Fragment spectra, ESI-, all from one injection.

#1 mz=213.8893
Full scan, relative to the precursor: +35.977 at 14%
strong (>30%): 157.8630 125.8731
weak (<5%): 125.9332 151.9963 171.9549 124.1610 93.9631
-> Reads as inorganic or metal-containing ion. A better scan would help confirm this. Confidence 0.78. Retention 207 s. Energy setting: 57.

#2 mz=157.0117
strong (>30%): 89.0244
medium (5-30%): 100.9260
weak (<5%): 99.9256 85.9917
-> Best ion formula, uncertain: C4H6NaO5-. This ion alone may not settle the call. Confidence 0.68. Retention 207 s. Energy setting: 57.
Annotated peaks: 89.0244: C3H5O3- loss of CHNaO2

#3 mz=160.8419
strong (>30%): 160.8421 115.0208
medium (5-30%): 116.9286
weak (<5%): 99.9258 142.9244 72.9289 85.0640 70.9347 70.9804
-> Reads as inorganic or metal-containing ion. Confidence 0.80. The spectrum may be mixed. Retention 207 s. Energy setting: 57.

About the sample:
Sample origin: Homo sapiens
Mass spectrometer: Thermo Q Exactive HF hybrid Orbitrap
Treatment: mock infection (DMEM only)
Time: 4 days
Material: A549 cells
Strain: A549
This injection: genotype: Human
Data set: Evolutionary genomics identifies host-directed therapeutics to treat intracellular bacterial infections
